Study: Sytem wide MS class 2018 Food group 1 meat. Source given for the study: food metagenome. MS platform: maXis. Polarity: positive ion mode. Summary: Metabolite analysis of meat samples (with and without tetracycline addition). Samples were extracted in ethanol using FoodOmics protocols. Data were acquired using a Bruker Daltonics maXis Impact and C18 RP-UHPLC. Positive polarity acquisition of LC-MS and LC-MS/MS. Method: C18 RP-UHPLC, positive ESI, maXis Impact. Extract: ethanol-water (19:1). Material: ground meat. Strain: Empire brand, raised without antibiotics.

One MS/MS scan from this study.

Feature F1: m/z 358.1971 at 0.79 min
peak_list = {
    245.113: (100, "C10H17N2O5+"),
    176.965: 18,
    86.096: (18, "C5H12N+"),
    246.117: 17,
    129.101: 14,
    70.065: (12, "C4H8N+"),
    196.106: 12,
    178.965: 10,
    227.106: (10, "C15H15O2+"),
    194.975: 9,
    158.954: 9,
    175.120: 8,
    148.061: (7, "C5H10NO4+"),
    177.969: 6
}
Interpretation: C16H28N3O6+; most likely C16H27N3O6 as [M+H]+. No structure assigned. Estimated probability 0.78.
Ranked candidates for C16H27N3O6 [M+H]+: Ile-Pro-Glu, CCC(C)C(N)C(=O)N1CCCC1C(=O)NC(CCC(=O)O)C(=O)O (0.13); Leu-Pro-Glu, CC(C)CC(N)C(=O)N1CCCC1C(=O)NC(CCC(=O)O)C(=O)O (0.08); Ile-Glu-Pro, CCC(C)C(N)C(=O)NC(CCC(=O)O)C(=O)N1CCCC1C(=O)O (0.04); CCC(C)C(N)C(=O)N1CCCC1C(=O)NC(CC(=O)O)C(=O)OC (in silico) (0.03); other (0.72)
